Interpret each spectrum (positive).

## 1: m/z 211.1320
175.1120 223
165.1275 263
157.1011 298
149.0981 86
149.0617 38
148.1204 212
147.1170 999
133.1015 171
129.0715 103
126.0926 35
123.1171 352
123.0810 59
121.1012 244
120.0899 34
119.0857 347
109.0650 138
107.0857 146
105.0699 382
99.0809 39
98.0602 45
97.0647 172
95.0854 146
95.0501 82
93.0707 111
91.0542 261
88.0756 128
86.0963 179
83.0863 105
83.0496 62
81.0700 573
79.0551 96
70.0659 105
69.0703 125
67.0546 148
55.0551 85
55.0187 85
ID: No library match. No confident formula. Precursor loses 2 H2O to 175.1120, CH2O2 to 165.1275, 3 H2O to 157.1011, CH2O2 + H2O to 147.1170. By mass alone: 147.1170 C11H15+, 133.1015 C10H13+, 123.1171 C9H15+, 123.0810 C8H11O+, 121.1012 C9H13+, 119.0857 C9H11+, 107.0857 C8H11+, 105.0699 C8H9+, 95.0854 C7H11+, 95.0501 C6H7O+, 93.0707 C7H9+, 91.0542 C7H7+, 88.0756 C4H10NO+, 86.0963 C5H12N+, 83.0863 C6H11+, 83.0496 C5H7O+, 81.0700 C6H9+, 79.0551 C6H7+, 69.0703 C5H9+, 67.0546 C5H7+, 55.0551 C4H7+, 55.0187 C3H3O+. Retention 2.9 min.

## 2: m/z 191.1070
191.1068 999 C12H15O2+ (precursor)
189.0753 61
181.1234 66
173.0967 458 C12H13O+ loss of H2O
167.9792 369
167.9648 90
164.1180 65
163.1116 925 C11H15O+ loss of CO
151.9515 56
149.0974 96
147.1187 215
146.1065 53
146.0609 53
145.1013 585 C11H13+ loss of CH2O2
139.9826 285
135.1185 214
135.0822 158
133.0666 202
131.0859 337 C10H11+ loss of C2H4O2
129.0707 59 C10H9+ loss of C2H6O2
121.1013 300 C9H13+ loss of C3H2O2
121.0656 69 C8H9O+ loss of C4H6O
119.0869 196
117.0707 86 C9H9+ loss of C3H6O2
116.9675 214
107.9604 155
107.0866 234 C8H11+ loss of C4H4O2
105.9629 303
105.0711 202
101.0603 75 C5H9O2+ loss of C7H6
93.0702 144 C7H9+ loss of C5H6O2
91.0549 82 C7H7+ loss of C5H8O2
81.0705 84 C6H9+ loss of C6H6O2
79.0547 64 C6H7+ loss of C6H8O2
73.0652 72 C4H9O+ loss of C8H6O
67.0548 95 C5H7+ loss of C7H8O2
ID: Ion formula C12H15O2+; adduct and structure open. This scan alone may not settle the call. Estimated probability 0.98. Retention 3.1 min.
Structure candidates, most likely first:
- Ligustilide, CCCC=C1OC(=O)C2=C1CCC=C2 as [M+H]+ (0.06)
- O=C1CC2CCC(=O)C2CC=CCCO1 as [M+H-H2O]+ (0.05)
- O=C1CCC23CC(=O)OC2CCCC3C1 as [M+H-H2O]+ (0.03)
- none of these (0.86)

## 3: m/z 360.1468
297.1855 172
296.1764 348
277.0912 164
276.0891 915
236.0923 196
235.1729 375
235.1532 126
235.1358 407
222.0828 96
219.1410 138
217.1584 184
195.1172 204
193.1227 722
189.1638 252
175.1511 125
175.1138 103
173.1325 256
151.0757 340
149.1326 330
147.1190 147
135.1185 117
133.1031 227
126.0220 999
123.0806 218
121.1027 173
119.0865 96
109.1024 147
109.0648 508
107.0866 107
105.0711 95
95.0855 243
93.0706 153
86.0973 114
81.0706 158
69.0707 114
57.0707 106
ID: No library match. Tentative formulas, best first: C16H26NO6S+, score 0.15. By mass alone: 173.1325 C13H17+, 149.1326 C11H17+, 119.0865 C9H11+, 107.0866 C8H11+, 95.0855 C7H11+, 93.0706 C7H9+, 86.0973 C5H12N+, 81.0706 C6H9+, 69.0707 C5H9+, 57.0707 C4H9+. Retention 3.3 min.

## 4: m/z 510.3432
475.3358 37
474.3208 150 C28H44NO5+ loss of 2 H2O
457.3253 71
456.3213 117
412.2888 40
387.2598 36
337.2581 166 C17H37O6+ loss of C11H11NO
319.2457 74
310.1317 43
209.1359 64
180.1043 42
173.1341 39
161.1346 91
159.1190 109
147.1189 72
145.1024 67
135.1184 36
133.1031 87
126.0221 196
124.0431 130
121.1019 50 C9H13+
120.0657 999 C4H10NO3+
119.0868 59
109.1027 99
107.0869 92
105.0711 71
102.0551 245 C4H8NO2+
95.0865 112 C7H11+
93.0708 70 C7H9+
86.0966 166 C5H12N+
85.0657 36
81.0701 127 C6H9+
74.0603 241 C3H8NO+
72.0816 44 C4H10N+
70.0660 117 C4H8N+
56.0503 41 C3H6N+
ID: Likely formula C28H47NO7 ([M+H]+, ion C28H48NO7+). Class: Steroids and steroid derivatives. Estimated probability 0.85. Retention 3.5 min.
Structure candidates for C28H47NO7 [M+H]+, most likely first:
- Thr-bMCA, CC(O)C(NC(=O)CCC(C)C1CCC2C3C(O)C(O)C4CC(O)CCC4(C)C3CCC12C)C(=O)O (in silico) (0.08)
- Thr-CA, CC(O)C(NC(=O)CCC(C)C1CCC2C3C(O)CC4CC(O)CCC4(C)C3CC(O)C12C)C(=O)O (0.05)
- none of these (0.87)

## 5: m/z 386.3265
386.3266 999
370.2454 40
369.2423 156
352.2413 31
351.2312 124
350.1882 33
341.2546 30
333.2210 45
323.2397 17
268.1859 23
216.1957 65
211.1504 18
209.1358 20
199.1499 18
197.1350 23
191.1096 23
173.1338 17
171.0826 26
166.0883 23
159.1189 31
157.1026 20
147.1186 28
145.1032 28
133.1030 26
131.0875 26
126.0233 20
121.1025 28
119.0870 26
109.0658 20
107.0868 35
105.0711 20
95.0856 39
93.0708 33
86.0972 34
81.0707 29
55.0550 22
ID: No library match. No confident formula. By mass alone: 109.0658 C7H9O+, 95.0856 C7H11+, 93.0708 C7H9+, 86.0972 C5H12N+, 81.0707 C6H9+, 55.0550 C4H7+. Retention 3.7 min.

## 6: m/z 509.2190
430.2642 185
429.2609 517 C24H38NaO5+ loss of SO3
413.2638 160
412.2538 353
411.2506 999 C24H36NaO4+ loss of H2O4S
356.2712 25
355.2667 45
179.0715 20
173.1341 22
165.0924 30
159.1185 26
147.1180 46
135.1182 22
126.0237 57
121.1023 52
120.0669 91
119.0866 20
118.0871 33
109.1022 23
107.0866 58 C8H11+
105.0705 25
102.0556 26
100.0757 132
95.0863 62 C7H11+
86.0972 78
83.0495 23
81.0706 59 C6H9+
72.0813 30
70.0658 32
ID: Likely formula C24H38O8S ([M+Na]+, ion C24H38NaO8S+). Class: Steroids and steroid derivatives. This scan alone may not settle the call. Estimated probability 0.84. Retention 3.8 min.

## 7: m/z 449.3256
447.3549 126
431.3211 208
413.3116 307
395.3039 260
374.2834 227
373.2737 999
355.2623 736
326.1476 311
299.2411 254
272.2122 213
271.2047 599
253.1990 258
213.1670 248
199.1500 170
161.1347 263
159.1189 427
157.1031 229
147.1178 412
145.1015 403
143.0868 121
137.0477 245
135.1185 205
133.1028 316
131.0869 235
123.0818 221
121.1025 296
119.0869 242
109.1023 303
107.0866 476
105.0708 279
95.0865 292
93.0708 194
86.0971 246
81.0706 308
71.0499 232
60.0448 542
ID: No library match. No confident formula. By mass alone: 147.1178 C11H15+, 145.1015 C11H13+, 105.0708 C8H9+, 95.0865 C7H11+, 93.0708 C7H9+, 86.0971 C5H12N+, 81.0706 C6H9+, 71.0499 C4H7O+, 60.0448 C2H6NO+. Retention 3.8 min.

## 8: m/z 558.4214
447.3514 25
233.1777 51
184.0761 104 C12H10NO+
175.1333 122 C9H19O3+
166.0878 29
159.1180 23
148.0058 24
138.0693 21
126.0221 118
120.0819 25
117.0911 379 C6H13O2+
115.0765 26
104.1080 61
95.0862 24
86.0972 80
81.0705 31
59.0496 999 C3H7O+
57.0341 32
ID: [M+NH4]+ of C27H56O10, probably PPG (9), CC(O)COC(C)COC(C)COC(C)COC(C)COC(C)COC(C)COC(C)COC(C)CO. Class: Organooxygen compounds. Estimated probability 0.89. Retention 4.3 min.
Structure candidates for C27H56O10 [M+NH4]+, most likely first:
- PPG (9), CC(O)COC(C)COC(C)COC(C)COC(C)COC(C)COC(C)COC(C)COC(C)CO (0.89)
- none of these (0.11)

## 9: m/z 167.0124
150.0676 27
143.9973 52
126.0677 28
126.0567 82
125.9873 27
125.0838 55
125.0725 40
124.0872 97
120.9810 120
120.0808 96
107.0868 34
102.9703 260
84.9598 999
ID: Reads as calcium adduct ion (CaC5H7N2O2+). Estimated probability 0.86. Retention 4.4 min.

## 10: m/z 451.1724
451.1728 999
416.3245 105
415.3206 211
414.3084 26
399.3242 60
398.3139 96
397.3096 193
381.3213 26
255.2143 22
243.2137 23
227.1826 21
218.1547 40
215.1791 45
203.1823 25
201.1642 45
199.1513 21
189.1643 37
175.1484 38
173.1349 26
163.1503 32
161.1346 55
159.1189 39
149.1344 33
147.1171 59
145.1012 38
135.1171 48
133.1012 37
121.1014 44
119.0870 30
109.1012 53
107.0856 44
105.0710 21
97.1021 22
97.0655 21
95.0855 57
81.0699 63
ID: Ion formula C24H28NaO7+; adduct and structure open. This ion alone may not settle the call. Retention 4.5 min.

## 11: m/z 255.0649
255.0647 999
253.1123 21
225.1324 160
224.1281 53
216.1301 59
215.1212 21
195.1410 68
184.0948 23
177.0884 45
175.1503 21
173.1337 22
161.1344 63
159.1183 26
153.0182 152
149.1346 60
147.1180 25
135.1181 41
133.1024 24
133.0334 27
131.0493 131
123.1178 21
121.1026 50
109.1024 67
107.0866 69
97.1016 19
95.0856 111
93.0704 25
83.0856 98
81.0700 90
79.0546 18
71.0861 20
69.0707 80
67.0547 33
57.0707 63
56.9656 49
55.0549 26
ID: Tentative composition C15H11O4+. Retention 4.5 min.

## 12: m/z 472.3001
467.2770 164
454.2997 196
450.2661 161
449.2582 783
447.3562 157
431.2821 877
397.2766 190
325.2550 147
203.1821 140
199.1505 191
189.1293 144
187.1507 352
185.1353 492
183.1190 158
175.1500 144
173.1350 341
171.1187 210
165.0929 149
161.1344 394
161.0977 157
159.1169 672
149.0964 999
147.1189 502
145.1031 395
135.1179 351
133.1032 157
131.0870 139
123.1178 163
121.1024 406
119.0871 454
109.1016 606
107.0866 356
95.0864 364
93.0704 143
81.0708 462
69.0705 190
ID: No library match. No confident formula. By mass alone: 159.1169 C12H15+, 149.0964 C10H13O+, 123.1178 C9H15+, 109.1016 C8H13+, 95.0864 C7H11+, 93.0704 C7H9+, 81.0708 C6H9+, 69.0705 C5H9+. Retention 4.6 min.

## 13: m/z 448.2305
430.3200 22
429.3189 27
415.3276 52
413.3044 97
413.2577 21
395.3017 74
298.1397 64
297.1324 287 C15H21O6+ loss of C9H13NO
279.1263 67
271.2054 166 C19H27O+ loss of C5H7NO6
255.2136 47
253.1948 93 C19H25+ loss of C5H9NO7
175.1494 23
161.1347 57
159.1166 88 C12H15+
157.1026 22
153.0409 103
151.0773 63
147.1182 25
145.1025 26
135.1182 40
134.0685 96
133.0650 999 C9H9O+
129.0561 43
121.1029 49
119.0872 58
109.1025 58
107.0867 77
105.0707 25
97.1019 24
95.0864 60 C7H11+
93.0705 31
81.0701 92 C6H9+
81.0341 22
69.0343 49 C4H5O+
59.0611 21
ID: Likely formula C24H30O7 ([M+NH4]+, ion C24H34NO7+). This scan alone may not settle the call. Estimated probability 0.74. Retention 4.7 min.

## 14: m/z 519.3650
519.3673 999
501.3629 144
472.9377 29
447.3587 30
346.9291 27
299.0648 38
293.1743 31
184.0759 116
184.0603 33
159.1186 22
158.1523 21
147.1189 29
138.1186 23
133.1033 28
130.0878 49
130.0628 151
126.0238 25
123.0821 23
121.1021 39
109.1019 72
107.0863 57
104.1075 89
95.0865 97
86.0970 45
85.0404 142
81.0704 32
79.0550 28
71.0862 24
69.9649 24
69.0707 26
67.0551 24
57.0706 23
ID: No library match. No confident formula. By mass alone: 121.1021 C9H13+, 109.1019 C8H13+, 107.0863 C8H11+, 104.1075 C5H14NO+, 95.0865 C7H11+, 86.0970 C5H12N+, 85.0404 C3H5N2O+, 81.0704 C6H9+, 79.0550 C6H7+, 71.0862 C5H11+, 69.0707 C5H9+, 67.0551 C5H7+, 57.0706 C4H9+. Retention 4.8 min.

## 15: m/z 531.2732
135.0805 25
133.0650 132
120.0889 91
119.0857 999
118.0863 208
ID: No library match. No confident formula. By mass alone: 119.0857 C9H11+, 118.0863 C5H12NO2+. Retention 4.9 min.

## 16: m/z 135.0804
135.0806 110 C9H11O+ (precursor)
109.0648 89 C7H9O+ loss of C2H2
108.0901 110
107.0855 999 C8H11+ loss of CO
105.0699 100 C8H9+ loss of CH2O
91.0542 115 C7H7+ loss of C2H4O
79.0543 49 C6H7+ loss of C3H4O
ID: Likely formula C9H10O ([M+H]+, ion C9H11O+). Class: Benzene and substituted derivatives. Estimated probability 0.88. Retention 4.9 min.
Structure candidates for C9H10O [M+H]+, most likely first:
- 3,4-Dimethylbenzaldehyde, Cc1ccc(C=O)cc1C (0.15)
- 2,4-Dimethylbenzaldehyde, Cc1ccc(C=O)c(C)c1 (0.07)
- 3,5-Dimethylbenzaldehyde, Cc1cc(C)cc(C=O)c1 (0.04)
- none of these (0.74)

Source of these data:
Sample origin: Mus musculus
MS platform: Q-Exactive
Preparation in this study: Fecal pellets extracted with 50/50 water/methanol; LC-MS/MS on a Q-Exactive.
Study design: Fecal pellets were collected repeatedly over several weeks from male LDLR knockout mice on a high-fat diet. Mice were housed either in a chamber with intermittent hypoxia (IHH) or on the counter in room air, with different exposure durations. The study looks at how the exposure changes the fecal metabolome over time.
Sample metadata: medium: high-fat diet; genotype: LDLR knockout; dose: 4 weeks; setting: On counter; material: feces; latitude and longitude as deposited: 32.84 N, 117.26 W; cage: 11; time: collection 9; extract: 50/50 water/methanol; treatment: room air control
Project: Mouse Fecal Metabolites
Accession: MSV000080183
